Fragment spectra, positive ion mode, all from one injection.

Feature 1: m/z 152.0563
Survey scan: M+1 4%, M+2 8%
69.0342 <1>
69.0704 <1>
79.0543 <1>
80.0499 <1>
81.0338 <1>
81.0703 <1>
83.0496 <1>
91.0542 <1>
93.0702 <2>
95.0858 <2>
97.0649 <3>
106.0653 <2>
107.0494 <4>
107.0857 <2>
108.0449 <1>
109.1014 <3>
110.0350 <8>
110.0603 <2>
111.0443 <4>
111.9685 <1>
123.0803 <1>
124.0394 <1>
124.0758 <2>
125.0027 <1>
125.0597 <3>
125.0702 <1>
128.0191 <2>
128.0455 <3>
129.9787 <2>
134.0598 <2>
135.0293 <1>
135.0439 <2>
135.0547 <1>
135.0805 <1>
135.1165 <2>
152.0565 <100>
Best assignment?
Tentative composition C5H6N5O+. It comes off at 2.8 min. CE 30.

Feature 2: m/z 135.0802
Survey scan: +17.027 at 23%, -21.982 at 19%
55.9352 <9>
56.9655 <3>
57.0344 <4>
60.0451 <2>
71.0498 <8> "C4H7O+ (C5H4 lost)"
72.0448 <2>
72.9378 <2>
74.0241 <19>
76.9334 <3>
78.9676 <3>
79.0547 <17> "C6H7+ (C3H4O lost)"
80.0499 <2>
86.0969 <7>
88.0219 <50>
88.0397 <14>
88.0762 <6>
89.0253 <3>
90.0177 <5>
91.0545 <54> "C7H7+ (C2H4O lost)"
93.0703 <12> "C7H9+ (C2H2O lost)"
94.9439 <2>
95.0494 <3>
105.0700 <9> "C8H9+ (CH2O lost)"
106.0653 <5>
107.0492 <33> "C7H7O+ (C2H4 lost)"
107.0607 <5>
107.0856 <100> "C8H11+ (CO lost)"
108.0891 <6>
109.0649 <2>
116.0346 <3>
116.0706 <5>
117.9598 <6>
118.0652 <11>
119.0496 <6> "C8H7O+ (CH4 lost)"
125.9607 <2>
135.0803 <28> "precursor"
Identity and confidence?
Likely formula C9H10O ([M+H]+, ion C9H11O+). (p = 0.77). It comes off at 2.8 min. CE 30.

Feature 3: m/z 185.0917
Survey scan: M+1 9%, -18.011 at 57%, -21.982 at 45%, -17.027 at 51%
57.0706 <14> "C4H9+"
69.0704 <22> "C5H9+"
70.0657 <22> "C4H8N+"
71.0498 <7> "C4H7O+"
84.0448 <19> "C4H6NO+"
84.9600 <37>
86.0969 <21> "C5H12N+ (C3HNO3 lost)"
88.0219 <15>
98.0604 <14> "C5H8NO+ (C3H5NO2 lost)"
102.9703 <14>
107.0604 <13> "C6H7N2+ (C2H6O3 lost)"
107.0855 <7>
114.0551 <17> "C5H8NO2+ (C3H5NO lost)"
114.9563 <27>
115.9641 <20>
116.9720 <21>
117.9798 <59>
121.0762 <8> "C7H9N2+ (CH2O2 + H2O lost)"
126.0549 <48> "C6H8NO2+ (C2H5NO lost)"
126.0916 <8> "C7H12NO+ (CHNO2 lost)"
132.9665 <30>
133.9744 <21>
137.0710 <17> "C7H9N2O+ (CH4O2 lost)"
138.0915 <7>
139.9881 <13>
140.0706 <51> "C7H10NO2+ (CH3NO lost)"
140.1069 <8>
143.9967 <15>
144.0652 <18> "C6H10NO3+ (C2H3N lost)"
149.0708 <93> "C8H9N2O+ (2 H2O lost)"
158.0811 <14> "C7H12NO3+ (HCN lost)"
161.9700 <33>
166.0862 <13>
167.0809 <71> "C8H11N2O2+ (H2O lost)"
168.0653 <13> "C8H10NO3+ (NH3 lost)"
185.0922 <100> "precursor"
What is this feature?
Tentative composition C8H13N2O3+. (p = 0.77). It comes off at 2.8 min. CE 30.

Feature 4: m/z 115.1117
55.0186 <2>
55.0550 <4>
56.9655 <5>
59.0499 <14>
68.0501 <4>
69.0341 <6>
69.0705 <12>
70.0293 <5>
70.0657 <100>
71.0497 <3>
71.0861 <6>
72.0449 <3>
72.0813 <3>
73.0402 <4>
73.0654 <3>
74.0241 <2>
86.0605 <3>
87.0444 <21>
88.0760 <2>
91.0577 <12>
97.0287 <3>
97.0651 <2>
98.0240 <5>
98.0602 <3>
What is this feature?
By mass alone: 71.0861 C5H11+, 70.0657 C4H8N+, 69.0705 C5H9+, 59.0499 C3H7O+. The spectrum may be mixed. It comes off at 2.9 min. CE 30.

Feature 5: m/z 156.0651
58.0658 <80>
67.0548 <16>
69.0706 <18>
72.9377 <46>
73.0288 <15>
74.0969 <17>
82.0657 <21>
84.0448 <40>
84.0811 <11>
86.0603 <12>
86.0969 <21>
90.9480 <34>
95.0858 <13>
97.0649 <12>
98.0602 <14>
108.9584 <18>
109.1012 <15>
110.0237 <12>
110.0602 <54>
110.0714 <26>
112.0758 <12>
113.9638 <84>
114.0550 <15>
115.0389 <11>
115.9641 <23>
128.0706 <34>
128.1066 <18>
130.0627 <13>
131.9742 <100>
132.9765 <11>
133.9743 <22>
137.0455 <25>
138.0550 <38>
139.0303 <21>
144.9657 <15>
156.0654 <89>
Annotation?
Tentative composition C7H10NO3+. This ion alone may not settle the call. The spectrum may be mixed. It comes off at 2.9 min. CE 30.

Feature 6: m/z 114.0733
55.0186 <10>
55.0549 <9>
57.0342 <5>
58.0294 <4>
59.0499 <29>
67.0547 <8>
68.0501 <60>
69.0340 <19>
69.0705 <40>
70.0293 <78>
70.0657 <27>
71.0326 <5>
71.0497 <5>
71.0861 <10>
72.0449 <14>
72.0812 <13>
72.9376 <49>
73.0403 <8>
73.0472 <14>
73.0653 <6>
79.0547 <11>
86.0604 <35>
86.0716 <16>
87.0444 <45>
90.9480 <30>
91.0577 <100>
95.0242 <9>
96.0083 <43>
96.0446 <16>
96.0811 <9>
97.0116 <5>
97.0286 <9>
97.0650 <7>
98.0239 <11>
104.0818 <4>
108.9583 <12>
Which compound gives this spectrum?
Unassigned. The spectrum may be mixed. It comes off at 2.9 min. CE 30.

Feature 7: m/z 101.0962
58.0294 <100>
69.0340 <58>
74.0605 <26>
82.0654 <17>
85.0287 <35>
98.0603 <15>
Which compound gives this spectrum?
Tentative composition C6H13O+. May be an in-source fragment. The spectrum may be mixed. It comes off at 2.9 min. CE 30.

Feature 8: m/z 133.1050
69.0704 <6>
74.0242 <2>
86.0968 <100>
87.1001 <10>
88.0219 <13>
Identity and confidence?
[M+H]+ of C6H13NO2; a weak lead is Leucine, CC(C)CC(N)C(=O)O or something close to it. Class: Carboxylic acids and derivatives. What was isolated is the M+1 isotope of that ion. (p = 0.60) The spectrum may be mixed. It comes off at 2.9 min. CE 30.

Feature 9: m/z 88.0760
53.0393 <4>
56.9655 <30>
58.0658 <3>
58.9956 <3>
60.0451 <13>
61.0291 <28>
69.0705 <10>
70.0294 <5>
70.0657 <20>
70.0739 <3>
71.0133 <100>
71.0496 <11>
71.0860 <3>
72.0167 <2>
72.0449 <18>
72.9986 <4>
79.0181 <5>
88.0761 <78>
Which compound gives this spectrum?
Tentative composition C4H10NO+. The spectrum may be mixed. It comes off at 2.9 min. CE 30.

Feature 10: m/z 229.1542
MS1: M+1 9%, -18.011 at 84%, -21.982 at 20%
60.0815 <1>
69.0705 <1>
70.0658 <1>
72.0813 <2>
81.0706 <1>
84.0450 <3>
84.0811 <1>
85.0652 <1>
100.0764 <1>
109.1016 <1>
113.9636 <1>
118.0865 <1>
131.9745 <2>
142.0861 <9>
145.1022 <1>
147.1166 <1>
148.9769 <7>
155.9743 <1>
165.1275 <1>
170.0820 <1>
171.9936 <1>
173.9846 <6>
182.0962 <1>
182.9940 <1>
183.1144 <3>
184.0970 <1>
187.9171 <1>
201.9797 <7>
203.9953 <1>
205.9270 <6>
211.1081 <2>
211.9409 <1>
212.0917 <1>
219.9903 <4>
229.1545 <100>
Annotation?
Tentative composition C11H21N2O3+. A better scan would help confirm this. It comes off at 2.9 min. CE 30.

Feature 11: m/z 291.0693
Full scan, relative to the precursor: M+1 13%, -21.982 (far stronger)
88.0397 <27> "C3H6NO2+"
116.0344 <8> "C4H6NO3+"
122.9247 <6>
130.0499 <16> "C5H8NO3+"
134.0447 <23> "C4H8NO4+"
158.0448 <3>
159.0275 <100> "C5H4N4NaO+"
268.8891 <2>
291.0669 <3>
Best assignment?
[M+Na]+ of C10H12N4O5; a weak lead is Inosine, O=c1nc[nH]c2c1ncn2C1OC(CO)C(O)C1O or something close to it. (p = 0.65). It comes off at 2.9 min. CE 30.
Ranked candidates for C10H12N4O5 [M+Na]+: Inosine, O=c1nc[nH]c2c1ncn2C1OC(CO)C(O)C1O: 0.48 | Allopurinol riboside, OCC1OC(n2ncc3c(O)ncnc32)C(O)C1O: 0.08 | none of these: 0.44

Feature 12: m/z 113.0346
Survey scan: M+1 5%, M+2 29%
55.0185 <1>
55.0550 <1>
56.0501 <1>
57.0341 <1>
67.0548 <2>
68.0501 <6>
69.0341 <1>
69.0705 <3>
70.0293 <23> "C3H4NO+ (HNCO lost)"
70.0657 <3>
70.0738 <1>
71.0497 <1>
72.0449 <1>
72.0814 <1>
72.9376 <5>
73.0474 <1>
79.0547 <1>
84.0449 <1>
84.0813 <1>
85.0653 <1>
86.0604 <3>
86.0717 <1>
90.9480 <2>
91.0577 <6>
95.0132 <1>
95.0242 <3> "C4H3N2O+ (H2O lost)"
95.0494 <2>
95.0607 <1>
95.0857 <1>
96.0083 <13> "C4H2NO2+ (NH3 lost)"
96.0447 <2>
96.0811 <1>
98.0072 <1>
108.9583 <1>
113.0347 <100> "precursor"
Best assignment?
Tentatively Uracil, O=c1cc[nH]c(=O)[nH]1 (C4H4N2O2, [M+H]+). (p = 0.56). It comes off at 2.9 min. CE 30.
Ranked candidates for C4H4N2O2 [M+H]+: Uracil, O=c1cc[nH]c(=O)[nH]1: 0.56 | none of these: 0.44

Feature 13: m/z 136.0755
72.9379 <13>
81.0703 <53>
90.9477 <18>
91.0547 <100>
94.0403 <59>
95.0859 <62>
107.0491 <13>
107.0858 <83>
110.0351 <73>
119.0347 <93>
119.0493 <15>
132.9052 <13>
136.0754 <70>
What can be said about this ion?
The ion is C8H10NO+. The spectrum may be mixed. It comes off at 2.9 min. CE 30.

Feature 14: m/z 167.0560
84.9601 <17>
94.0650 <3>
102.9705 <5>
107.0853 <2>
108.0446 <4>
120.0808 <48>
120.9808 <3>
121.0286 <3>
121.0648 <4>
121.0841 <7>
122.0598 <3>
124.0503 <4> "C5H6N3O+ (HNCO lost)"
125.0708 <3>
126.0546 <2>
138.0549 <4>
139.0865 <5>
140.0706 <5>
149.0232 <100>
149.0709 <3>
149.0958 <2>
149.9403 <2>
150.0267 <7>
150.0545 <4>
167.0562 <48> "precursor"
Which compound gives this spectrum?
Likely formula C6H6N4O2 ([M+H]+, ion C6H7N4O2+). (p = 0.75) The spectrum may be mixed. It comes off at 2.9 min. CE 30.
Ranked candidates for C6H6N4O2 [M+H]+: 9-Methylxanthine, Cn1cnc2c(=O)[nH]c(=O)[nH]c21: 0.05 | 3-Methylxanthine, Cn1c(=O)[nH]c(=O)c2[nH]cnc21: 0.05 | 7-methylxanthine, Cn1cnc2nc(O)nc(O)c21: 0.04 | none of these: 0.86

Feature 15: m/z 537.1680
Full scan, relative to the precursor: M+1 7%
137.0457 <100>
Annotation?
Tentative composition C20H25N8O10+. (p = 0.80). It comes off at 2.9 min. CE 30.
Ranked candidates for C10H12N4O5 [2M+H]+: Inosine, O=c1nc[nH]c2c1ncn2C1OC(CO)C(O)C1O: 0.30 | none of these: 0.70

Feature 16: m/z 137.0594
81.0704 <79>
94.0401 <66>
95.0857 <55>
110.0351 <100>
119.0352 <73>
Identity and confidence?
Likely formula C8H8O2 ([M+H]+, ion C8H9O2+). The spectrum may be mixed. It comes off at 2.9 min. CE 30.

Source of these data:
Source: Mus musculus
MS platform: Thermo Q Exactive Orbitrap
This injection: time: day 21 after surgery; strain: C57BL/6; treatment: unilateral ischemia-reperfusion (UIR); material: kidney; method: positive mode; surgery: UIR
Data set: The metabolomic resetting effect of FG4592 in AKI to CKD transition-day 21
